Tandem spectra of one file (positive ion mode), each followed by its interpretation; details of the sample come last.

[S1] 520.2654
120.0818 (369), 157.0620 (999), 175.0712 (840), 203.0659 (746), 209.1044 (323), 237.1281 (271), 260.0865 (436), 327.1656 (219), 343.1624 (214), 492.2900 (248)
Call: Formula: undetermined. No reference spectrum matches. Retention time: 3.7 min.

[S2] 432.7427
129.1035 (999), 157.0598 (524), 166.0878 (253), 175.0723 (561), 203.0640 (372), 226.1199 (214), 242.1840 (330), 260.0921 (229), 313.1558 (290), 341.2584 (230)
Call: Fragments with one fitting formula: 157.0598 C6H9N2O3+. Formula: undetermined. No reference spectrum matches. Retention time: 3.7 min.

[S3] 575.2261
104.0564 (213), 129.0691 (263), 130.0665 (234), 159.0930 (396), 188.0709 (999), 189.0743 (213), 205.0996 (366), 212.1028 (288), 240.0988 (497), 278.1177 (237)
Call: Ion formula probably C26H35N6O7S+. (p = 0.72). Retention time: 3.8 min.
Annotated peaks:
212.1028 = C9H14N3O3+
188.0709 = C11H10NO2+
129.0691 = C10H9+

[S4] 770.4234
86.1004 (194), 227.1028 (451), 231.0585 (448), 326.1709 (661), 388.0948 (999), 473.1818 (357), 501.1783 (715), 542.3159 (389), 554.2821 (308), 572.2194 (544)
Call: C35H60N7O12+; most likely C35H59N7O12 as [M+H]+. No structure assigned. A better scan would help confirm this. (p = 0.79). Retention time: 3.8 min.
Annotated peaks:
572.2194 = C23H34N5O12+
554.2821 = C25H40N5O9+
501.1783 = C20H29N4O11+
473.1818 = C14H29N6O12+

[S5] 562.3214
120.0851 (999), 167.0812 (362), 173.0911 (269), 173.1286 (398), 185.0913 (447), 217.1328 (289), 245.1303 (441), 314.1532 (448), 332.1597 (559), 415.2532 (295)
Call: C28H44N5O7+; most likely C28H43N5O7 as [M+H]+. No structure assigned. Class: Polypeptides. A better scan would help confirm this. (p = 0.91). Retention time: 3.9 min.
Annotated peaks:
415.2532 = C19H35N4O6+
332.1597 = C17H22N3O4+
245.1303 = C19H17+
217.1328 = C13H17N2O+
185.0913 = C8H13N2O3+
173.1286 = C8H17N2O2+
173.0911 = C7H13N2O3+
167.0812 = C8H11N2O2+
Possible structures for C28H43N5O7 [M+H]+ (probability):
CCC(C)C(NC(=O)C(CO)NC(=O)C1CCCN1C(=O)C(N)Cc1ccccc1)C(=O)NC(C(=O)O)C(C)C (in silico) (0.06)
CC(C)CC(NC(=O)C(CO)NC(=O)C1CCCN1C(=O)C(N)Cc1ccccc1)C(=O)NC(C(=O)O)C(C)C (in silico) (0.05)
not listed (0.89)

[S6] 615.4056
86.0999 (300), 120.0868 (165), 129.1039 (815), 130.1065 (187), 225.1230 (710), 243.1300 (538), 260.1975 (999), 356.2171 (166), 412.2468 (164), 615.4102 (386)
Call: Ion formula probably C29H55N6O8+. (p = 0.69). Retention time: 4.1 min.
Annotated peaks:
615.4102 = C29H55N6O8+ (precursor)
412.2468 = C22H36O7+•
356.2171 = C17H30N3O5+
243.1300 = C6H19N4O6+
225.1230 = C11H17N2O3+
Possible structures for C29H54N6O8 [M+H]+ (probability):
CCC(C)C(N)C(=O)NC(CCC(=O)O)C(=O)NC(C(=O)NC(CCCCN)C(=O)NC(C(=O)O)C(C)CC)C(C)CC (in silico) (0.11)
CC(C)CC(N)C(=O)NC(CCC(=O)O)C(=O)NC(CC(C)C)C(=O)NC(CC(C)C)C(=O)NC(CCCCN)C(=O)O (0.04)
not listed (0.85)

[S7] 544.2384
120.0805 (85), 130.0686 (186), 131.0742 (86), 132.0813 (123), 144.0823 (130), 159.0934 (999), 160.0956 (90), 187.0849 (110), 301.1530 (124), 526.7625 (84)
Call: Ion formula probably C26H34N5O8+. Some main peaks are unassigned, so the spectrum may be mixed. Retention time: 4.2 min.

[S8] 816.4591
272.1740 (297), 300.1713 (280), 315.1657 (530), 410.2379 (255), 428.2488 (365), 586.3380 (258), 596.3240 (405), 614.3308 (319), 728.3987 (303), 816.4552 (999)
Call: Ion formula probably C39H62N9O10+. (p = 0.52). Retention time: 4.2 min.
Annotated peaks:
816.4552 = C39H62N9O10+ (precursor)
586.3380 = C33H48NO8+
272.1740 = C16H22N3O+

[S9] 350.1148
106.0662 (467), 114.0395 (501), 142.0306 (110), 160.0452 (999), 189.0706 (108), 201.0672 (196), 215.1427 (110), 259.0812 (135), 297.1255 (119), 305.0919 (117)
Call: Ion formula probably C16H20N3O4S+. A better scan would help confirm this. Some main peaks are unassigned, so the spectrum may be mixed. Retention time: 4.4 min.

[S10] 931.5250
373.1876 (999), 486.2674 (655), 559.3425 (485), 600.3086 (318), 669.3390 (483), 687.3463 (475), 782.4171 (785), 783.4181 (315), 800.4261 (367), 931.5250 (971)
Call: C44H71N10O12+; most likely C44H70N10O12 as [M+H]+. No structure assigned. A better scan would help confirm this. (p = 0.73). Retention time: 4.4 min.

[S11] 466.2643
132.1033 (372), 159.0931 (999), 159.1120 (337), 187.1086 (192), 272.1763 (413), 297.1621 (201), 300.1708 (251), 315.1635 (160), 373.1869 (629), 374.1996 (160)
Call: Formula: undetermined. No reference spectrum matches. Retention time: 4.4 min.

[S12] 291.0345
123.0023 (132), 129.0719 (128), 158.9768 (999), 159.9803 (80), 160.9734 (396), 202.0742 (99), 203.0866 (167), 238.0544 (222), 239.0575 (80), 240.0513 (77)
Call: C16H13Cl2O+; most likely C16H12Cl2O as [M+H]+. No structure assigned. A better scan would help confirm this. (p = 0.73). Retention time: 4.6 min.
Annotated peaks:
238.0544 = C16H11Cl+•
158.9768 = C7H5Cl2+
Possible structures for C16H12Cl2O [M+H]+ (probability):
4-(3,4-dichlorophenyl)-3,4-dihydro-2H-naphthalen-1-one, O=C1CCC(c2ccc(Cl)c(Cl)c2)c2ccccc21 (0.26)
4-(2,3-dichlorophenyl)-3,4-dihydro-2H-naphthalen-1-one, O=C1CCC(c2cccc(Cl)c2Cl)c2ccccc21 (0.05)
4-(2,4-dichlorophenyl)-3,4-dihydro-2H-naphthalen-1-one, O=C1CCC(c2ccc(Cl)cc2Cl)c2ccccc21 (0.03)
2-[(3,4-dichlorophenyl)methyl]-2,3-dihydroinden-1-one, O=C1c2ccccc2CC1Cc1ccc(Cl)c(Cl)c1 (0.03)
not listed (0.63)

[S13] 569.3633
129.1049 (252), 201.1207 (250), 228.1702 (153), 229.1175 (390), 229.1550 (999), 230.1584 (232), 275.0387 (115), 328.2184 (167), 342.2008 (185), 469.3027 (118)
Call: Ion formula probably C27H49N6O7+. (p = 0.57). Retention time: 4.6 min.
Annotated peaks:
469.3027 = C23H41N4O6+
342.2008 = C16H28N3O5+
328.2184 = C11H30N5O6+
275.0387 = C11H7N4O5+
229.1550 = C11H21N2O3+
228.1702 = C11H22N3O2+

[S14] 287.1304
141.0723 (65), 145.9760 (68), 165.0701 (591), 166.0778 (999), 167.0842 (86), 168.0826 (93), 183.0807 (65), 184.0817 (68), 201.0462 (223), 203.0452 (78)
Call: [M+H]+ of C17H19ClN2, probably 1-[(4-Chlorophenyl)phenylmethyl]piperazine, Clc1ccc(C(c2ccccc2)N2CCNCC2)cc1. Class: Benzene and substituted derivatives. (p = 0.84). Retention time: 4.9 min.
Annotated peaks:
201.0462 = C13H10Cl+ loss of C4H10N2
167.0842 = C13H11+
166.0778 = C13H10+•
165.0701 = C13H9+
Possible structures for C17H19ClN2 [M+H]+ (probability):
1-[(4-Chlorophenyl)phenylmethyl]piperazine, Clc1ccc(C(c2ccccc2)N2CCNCC2)cc1 (0.84)
not listed (0.16)

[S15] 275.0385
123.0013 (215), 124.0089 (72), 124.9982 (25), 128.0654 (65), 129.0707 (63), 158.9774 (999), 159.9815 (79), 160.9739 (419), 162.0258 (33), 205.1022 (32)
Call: Ion formula probably C16H13Cl2+. A better scan would help confirm this. Retention time: 4.9 min.

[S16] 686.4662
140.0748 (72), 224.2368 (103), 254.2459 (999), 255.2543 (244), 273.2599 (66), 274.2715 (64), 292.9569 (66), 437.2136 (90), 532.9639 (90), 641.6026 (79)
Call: Ion formula probably C34H64N5O9+. (p = 0.73). Retention time: 5.9 min.
Annotated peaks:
255.2543 = C14H31N4+
224.2368 = C15H30N+

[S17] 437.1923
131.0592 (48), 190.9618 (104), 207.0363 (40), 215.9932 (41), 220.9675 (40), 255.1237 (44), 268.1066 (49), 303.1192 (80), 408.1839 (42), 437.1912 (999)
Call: Ion formula probably C24H30NaO6+. A better scan would help confirm this. Retention time: 5.9 min.

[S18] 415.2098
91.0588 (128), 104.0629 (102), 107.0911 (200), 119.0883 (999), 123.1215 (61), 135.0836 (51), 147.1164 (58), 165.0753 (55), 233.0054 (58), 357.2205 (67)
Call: Ion formula probably C24H31O6+. A better scan would help confirm this. Some main peaks are unassigned, so the spectrum may be mixed. Retention time: 5.9 min.

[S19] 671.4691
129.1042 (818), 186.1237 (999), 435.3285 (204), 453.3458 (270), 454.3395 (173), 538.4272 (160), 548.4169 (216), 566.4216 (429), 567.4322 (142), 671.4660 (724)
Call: C33H63N6O8+; most likely C33H62N6O8 as [M+H]+. No structure assigned. (p = 0.77). Retention time: 5.9 min.
Annotated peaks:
671.4660 = C33H63N6O8+ (precursor)
538.4272 = C28H60NO8+
454.3395 = C23H44N5O4+
453.3458 = C26H47NO5+•
186.1237 = C8H16N3O2+

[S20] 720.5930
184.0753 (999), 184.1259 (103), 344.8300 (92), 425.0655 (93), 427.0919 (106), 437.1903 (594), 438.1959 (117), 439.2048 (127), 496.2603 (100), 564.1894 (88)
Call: Ion formula probably C40H83NO7P+. A better scan would help confirm this. Retention time: 6.0 min.

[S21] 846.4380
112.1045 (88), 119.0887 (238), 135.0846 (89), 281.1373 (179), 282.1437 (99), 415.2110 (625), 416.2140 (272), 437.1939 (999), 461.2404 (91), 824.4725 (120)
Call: Ion formula probably C48H64NO12+. Another ion of the same compound would help confirm this. (p = 0.68). Retention time: 6.1 min.
Annotated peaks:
437.1939 = C26H29O6+
415.2110 = C24H31O6+
281.1373 = C15H21O5+

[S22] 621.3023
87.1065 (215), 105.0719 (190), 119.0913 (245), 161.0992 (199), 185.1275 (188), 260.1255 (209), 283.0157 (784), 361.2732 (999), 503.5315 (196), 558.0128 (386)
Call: Ion formula C29H50O12P+; adduct and structure open. A better scan would help confirm this. Retention time: 6.2 min.

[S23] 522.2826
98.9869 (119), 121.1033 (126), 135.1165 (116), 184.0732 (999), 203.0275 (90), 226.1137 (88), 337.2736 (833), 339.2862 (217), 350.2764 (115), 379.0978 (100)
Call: A weak lead: LPS 18:2, C24H44NO9P, [M+H]+. (p = 0.65). Retention time: 6.3 min.
Annotated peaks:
337.2736 = C21H37O3+
135.1165 = C10H15+

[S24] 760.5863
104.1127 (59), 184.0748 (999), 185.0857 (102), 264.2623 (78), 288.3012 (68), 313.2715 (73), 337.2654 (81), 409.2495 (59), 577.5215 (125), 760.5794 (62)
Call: A weak lead: PC 34:1, C42H82NO8P, [M+H]+. A better scan would help confirm this. (p = 0.63). Retention time: 6.4 min.
Annotated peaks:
760.5794 = C42H83NO8P+ (precursor)
313.2715 = C19H37O3+

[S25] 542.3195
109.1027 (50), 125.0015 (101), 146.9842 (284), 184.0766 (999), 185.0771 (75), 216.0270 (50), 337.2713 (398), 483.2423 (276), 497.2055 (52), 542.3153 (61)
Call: Ion formula probably C26H50NNaO7P+. Retention time: 6.4 min.

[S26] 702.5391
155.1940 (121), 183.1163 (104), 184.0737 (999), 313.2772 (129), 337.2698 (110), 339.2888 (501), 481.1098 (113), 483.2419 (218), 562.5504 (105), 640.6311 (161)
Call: Ion formula probably C39H77NO7P+. Class: Glycerophospholipids. (p = 0.65). Retention time: 6.4 min.
Annotated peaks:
339.2888 = C21H39O3+
313.2772 = C22H35N+•
183.1163 = C14H15+

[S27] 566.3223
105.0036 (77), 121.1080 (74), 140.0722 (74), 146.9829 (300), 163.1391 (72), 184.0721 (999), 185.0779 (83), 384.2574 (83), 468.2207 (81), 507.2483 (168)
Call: Ion formula probably C28H50NNaO7P+. Another ion of the same compound would help confirm this. (p = 0.71). Retention time: 6.5 min.
Annotated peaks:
507.2483 = C25H41NaO7P+ loss of C3H9N
146.9829 = C4H4O4P+

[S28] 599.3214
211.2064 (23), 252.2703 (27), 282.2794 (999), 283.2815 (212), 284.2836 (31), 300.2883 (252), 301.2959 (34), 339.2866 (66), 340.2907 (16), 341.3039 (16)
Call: Ion formula probably C27H52O12P+. A better scan would help confirm this. Some main peaks are unassigned, so the spectrum may be mixed. Retention time: 6.6 min.

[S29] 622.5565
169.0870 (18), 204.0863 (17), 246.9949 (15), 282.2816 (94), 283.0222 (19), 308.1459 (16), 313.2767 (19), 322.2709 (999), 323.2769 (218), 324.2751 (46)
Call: Ion formula probably C42H72NO2+. A better scan would help confirm this. Retention time: 6.6 min.

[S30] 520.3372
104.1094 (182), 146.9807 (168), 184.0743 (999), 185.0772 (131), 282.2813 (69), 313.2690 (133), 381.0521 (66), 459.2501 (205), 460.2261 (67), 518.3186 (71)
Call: A weak lead: LPC 18:2, C26H50NO7P, [M+H]+. (p = 0.65). Retention time: 6.6 min.

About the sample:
Sample origin: Homo sapiens
Acquired on: maXis
Material: sputum
Method: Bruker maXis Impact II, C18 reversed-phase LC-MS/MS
Extract: ethyl acetate and methanol
Clinical group: cystic fibrosis
Project: Longitudinal CF Sputum Samples
